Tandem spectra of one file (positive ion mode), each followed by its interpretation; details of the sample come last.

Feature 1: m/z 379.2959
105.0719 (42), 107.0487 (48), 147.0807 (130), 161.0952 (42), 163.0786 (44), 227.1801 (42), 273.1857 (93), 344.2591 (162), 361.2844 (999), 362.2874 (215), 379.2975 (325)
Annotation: Tentative composition C22H39N2O3+. A better scan would help confirm this. (p = 0.72). Elutes at 198 s.
Annotated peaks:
  379.2975 C22H39N2O3+ (precursor)
  361.2844 C22H37N2O2+ loss of H2O
  344.2591 C22H34NO2+ loss of H2O + NH3
  147.0807 C10H11O+
  107.0487 C7H7O+

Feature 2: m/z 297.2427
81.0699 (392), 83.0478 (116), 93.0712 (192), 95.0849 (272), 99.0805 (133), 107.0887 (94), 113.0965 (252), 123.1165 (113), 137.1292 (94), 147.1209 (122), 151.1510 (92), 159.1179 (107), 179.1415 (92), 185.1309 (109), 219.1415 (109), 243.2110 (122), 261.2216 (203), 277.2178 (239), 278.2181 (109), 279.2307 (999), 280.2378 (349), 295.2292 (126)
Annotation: The ion is C18H33O3+. Elutes at 198 s.

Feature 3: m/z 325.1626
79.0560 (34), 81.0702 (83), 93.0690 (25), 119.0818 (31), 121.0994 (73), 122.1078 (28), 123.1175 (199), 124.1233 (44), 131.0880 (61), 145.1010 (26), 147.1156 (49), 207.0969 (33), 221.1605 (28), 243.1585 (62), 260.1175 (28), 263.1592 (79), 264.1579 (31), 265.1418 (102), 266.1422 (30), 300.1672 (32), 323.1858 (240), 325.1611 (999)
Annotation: Tentative composition C15H26NaO6+. Elutes at 199 s.

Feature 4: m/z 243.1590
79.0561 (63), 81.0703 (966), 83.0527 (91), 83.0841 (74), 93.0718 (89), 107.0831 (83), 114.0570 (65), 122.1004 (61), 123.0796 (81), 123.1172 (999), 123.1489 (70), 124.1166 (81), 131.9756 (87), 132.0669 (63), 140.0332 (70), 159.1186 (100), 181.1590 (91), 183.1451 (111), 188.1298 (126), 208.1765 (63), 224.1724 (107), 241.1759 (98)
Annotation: Tentative composition C13H23O4+. (p = 0.70). Elutes at 199 s.
Annotated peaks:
  181.1590 C12H21O+ loss of CH2O3
  123.1172 C9H15+
  81.0703 C6H9+

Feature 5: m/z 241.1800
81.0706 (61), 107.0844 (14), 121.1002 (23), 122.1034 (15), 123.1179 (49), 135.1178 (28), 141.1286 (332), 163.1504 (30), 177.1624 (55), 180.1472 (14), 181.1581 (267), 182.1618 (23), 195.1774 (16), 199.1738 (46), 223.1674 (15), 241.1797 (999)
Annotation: The ion is C14H25O3+. A better scan would help confirm this. (p = 0.92). Elutes at 201 s.
Annotated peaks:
  241.1797 C14H25O3+ (precursor)
  181.1581 C12H21O+ loss of C2H4O2
  141.1286 C9H17O+
  135.1178 C10H15+
  123.1179 C9H15+
  81.0706 C6H9+

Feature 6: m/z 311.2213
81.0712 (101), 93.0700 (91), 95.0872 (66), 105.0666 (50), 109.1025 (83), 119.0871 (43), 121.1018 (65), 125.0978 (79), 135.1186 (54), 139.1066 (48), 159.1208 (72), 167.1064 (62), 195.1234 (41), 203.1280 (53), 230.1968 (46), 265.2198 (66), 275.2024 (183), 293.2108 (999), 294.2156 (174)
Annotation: C18H31O4+; most likely C18H30O4 as [M+H]+. No structure assigned. (p = 0.84). Elutes at 201 s.
Annotated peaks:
  293.2108 C18H29O3+ loss of H2O
  275.2024 C18H27O2+ loss of 2 H2O
  203.1280 C10H19O4+
  167.1064 C10H15O2+
  121.1018 C9H13+
  93.0700 C7H9+

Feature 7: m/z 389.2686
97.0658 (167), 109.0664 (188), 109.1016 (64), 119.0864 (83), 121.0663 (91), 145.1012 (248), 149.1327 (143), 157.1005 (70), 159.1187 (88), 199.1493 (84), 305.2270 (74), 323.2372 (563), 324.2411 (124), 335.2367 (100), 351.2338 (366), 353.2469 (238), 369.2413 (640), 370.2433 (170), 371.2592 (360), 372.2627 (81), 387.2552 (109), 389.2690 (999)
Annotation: The ion is C24H37O4+. (p = 1.00). Elutes at 203 s.
Annotated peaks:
  389.2690 C24H37O4+ (precursor)
  371.2592 C24H35O3+ loss of H2O
  353.2469 C24H33O2+ loss of 2 H2O
  335.2367 C24H31O+ loss of 3 H2O
  323.2372 C23H31O+ loss of CH6O3
  305.2270 C23H29+ loss of CH8O4
  199.1493 C15H19+
  149.1327 C11H17+
  145.1012 C11H13+
  119.0864 C9H11+
  109.1016 C8H13+
  97.0658 C6H9O+

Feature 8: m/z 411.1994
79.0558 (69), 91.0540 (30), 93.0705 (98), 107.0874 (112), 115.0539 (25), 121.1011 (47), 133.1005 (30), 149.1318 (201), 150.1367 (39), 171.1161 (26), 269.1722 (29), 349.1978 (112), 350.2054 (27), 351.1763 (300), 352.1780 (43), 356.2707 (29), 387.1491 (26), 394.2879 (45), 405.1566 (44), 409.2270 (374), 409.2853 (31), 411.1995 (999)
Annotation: The ion is C19H32NaO8+. A better scan would help confirm this. Elutes at 204 s.

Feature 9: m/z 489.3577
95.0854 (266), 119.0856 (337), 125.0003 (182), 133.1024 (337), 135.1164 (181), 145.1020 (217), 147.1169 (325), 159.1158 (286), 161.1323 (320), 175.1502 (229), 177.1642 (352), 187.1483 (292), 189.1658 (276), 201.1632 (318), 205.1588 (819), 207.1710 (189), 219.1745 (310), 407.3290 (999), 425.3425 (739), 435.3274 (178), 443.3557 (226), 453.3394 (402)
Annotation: C30H49O5+; most likely C30H48O5 as [M+H]+. No structure assigned. (p = 0.95). Elutes at 205 s.
Annotated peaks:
  453.3394 C30H45O3+ loss of 2 H2O
  435.3274 C30H43O2+ loss of 3 H2O
  425.3425 C29H45O2+ loss of CH2O2 + H2O
  219.1745 C15H23O+
  205.1588 C14H21O+
  201.1632 C15H21+
  187.1483 C14H19+
  177.1642 C13H21+
  161.1323 C12H17+
  147.1169 C11H15+
  145.1020 C11H13+
  135.1164 C10H15+
  119.0856 C9H11+
  95.0854 C7H11+

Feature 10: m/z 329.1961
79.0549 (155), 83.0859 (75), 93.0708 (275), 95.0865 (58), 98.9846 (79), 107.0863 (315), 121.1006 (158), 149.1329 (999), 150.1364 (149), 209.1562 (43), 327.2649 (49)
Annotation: C17H29O6+; most likely C17H28O6 as [M+H]+. No structure assigned. (p = 0.87). Elutes at 205 s.
Annotated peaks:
  149.1329 C11H17+
  121.1006 C9H13+
  107.0863 C8H11+
  95.0865 C7H11+
  93.0708 C7H9+
  83.0859 C6H11+
  79.0549 C6H7+

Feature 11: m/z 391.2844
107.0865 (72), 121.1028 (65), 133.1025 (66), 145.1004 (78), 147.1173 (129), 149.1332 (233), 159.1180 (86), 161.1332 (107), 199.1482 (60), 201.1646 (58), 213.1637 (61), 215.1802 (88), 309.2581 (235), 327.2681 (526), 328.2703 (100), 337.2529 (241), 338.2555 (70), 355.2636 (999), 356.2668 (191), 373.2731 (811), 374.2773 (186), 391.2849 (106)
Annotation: Tentatively 12-Ketolithocholic acid, CC(CCC(=O)O)C1CCC2C3CCC4CC(O)CCC4(C)C3CC(=O)C12C (C24H38O4, [M+H]+). (p = 0.59). Elutes at 206 s.
Candidates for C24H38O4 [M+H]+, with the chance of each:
  12-Ketolithocholic acid, CC(CCC(=O)O)C1CCC2C3CCC4CC(O)CCC4(C)C3CC(=O)C12C: 59%
  CC(CCC(=O)O)C1CCC2C3CCC4CCCCC4(C)C3C(=O)C(O)C12C: 7%
  3beta-Hydroxy-11-oxo-5beta-cholan-24-oic Acid, CC(CCC(=O)O)C1CCC2C3CCC4CC(O)CCC4(C)C3C(=O)CC12C: 4%
  3a,7k-chenodeoxy-cholic-acid, CC(CCC(=O)O)C1CCC2C3C(=O)CC4CC(O)CCC4(C)C3CCC12C: 4%
  7beta-Hydroxy-12-oxo-5beta-cholan-24-oic Acid, CC(CCC(=O)O)C1CCC2C3C(O)CC4CCCCC4(C)C3CC(=O)C12C: 4%
  something else: 22%
Annotated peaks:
  391.2849 C24H39O4+ (precursor)
  373.2731 C24H37O3+ loss of H2O
  355.2636 C24H35O2+ loss of 2 H2O
  337.2529 C24H33O+ loss of 3 H2O
  327.2681 C23H35O+ loss of CH2O2 + H2O
  309.2581 C23H33+ loss of CH6O4
  215.1802 C16H23+
  213.1637 C16H21+
  201.1646 C15H21+
  199.1482 C15H19+
  161.1332 C12H17+
  159.1180 C12H15+
  149.1332 C11H17+
  147.1173 C11H15+
  107.0865 C8H11+

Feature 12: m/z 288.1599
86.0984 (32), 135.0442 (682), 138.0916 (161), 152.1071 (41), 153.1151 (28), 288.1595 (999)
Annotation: Likely Piperanine, O=C(C=CCCc1ccc2c(c1)OCO2)N1CCCCC1 or a close isomer (C17H21NO3, [M+H]+). A better scan would help confirm this. (p = 0.77). Elutes at 207 s.
Candidates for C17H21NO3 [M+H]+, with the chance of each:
  Piperanine, O=C(C=CCCc1ccc2c(c1)OCO2)N1CCCCC1: 45%
  something else: 55%
Annotated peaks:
  288.1595 C17H22NO3+ (precursor)
  152.1071 C9H14NO+
  138.0916 C8H12NO+
  135.0442 C8H7O2+

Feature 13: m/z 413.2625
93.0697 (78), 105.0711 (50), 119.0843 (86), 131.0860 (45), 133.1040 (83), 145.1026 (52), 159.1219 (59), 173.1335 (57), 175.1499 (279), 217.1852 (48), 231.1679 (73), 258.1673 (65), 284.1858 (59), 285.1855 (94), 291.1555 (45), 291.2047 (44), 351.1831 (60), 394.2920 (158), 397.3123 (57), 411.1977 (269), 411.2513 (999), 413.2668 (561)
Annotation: By mass alone: 173.1335 C13H17+, 93.0697 C7H9+. Elutes at 209 s.

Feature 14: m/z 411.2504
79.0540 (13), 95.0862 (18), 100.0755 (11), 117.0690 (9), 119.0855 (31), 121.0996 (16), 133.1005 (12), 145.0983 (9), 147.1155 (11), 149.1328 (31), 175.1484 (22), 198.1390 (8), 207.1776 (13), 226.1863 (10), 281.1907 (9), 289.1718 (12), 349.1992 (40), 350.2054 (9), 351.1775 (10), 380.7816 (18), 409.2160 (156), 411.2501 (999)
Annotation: Tentative composition C24H36NaO4+. A better scan would help confirm this. Elutes at 213 s.

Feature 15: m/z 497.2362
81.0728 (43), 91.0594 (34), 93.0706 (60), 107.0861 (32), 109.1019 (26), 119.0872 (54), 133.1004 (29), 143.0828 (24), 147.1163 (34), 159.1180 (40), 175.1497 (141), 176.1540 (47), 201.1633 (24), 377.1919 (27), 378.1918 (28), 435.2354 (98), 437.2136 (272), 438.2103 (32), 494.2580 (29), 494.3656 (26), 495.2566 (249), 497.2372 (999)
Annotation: Tentative composition C23H38NaO10+. Elutes at 213 s.

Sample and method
Sample origin: Homo sapiens
Mass spectrometer: maXis
Extract: 90% ethanol
Material: feces (swab extract)
Method: RP C18 LC-MS/MS positive, maXis qTOF
Title: AMG 500 antibiotics 09222016
Tags: Fecal, American Gut, antibiotic
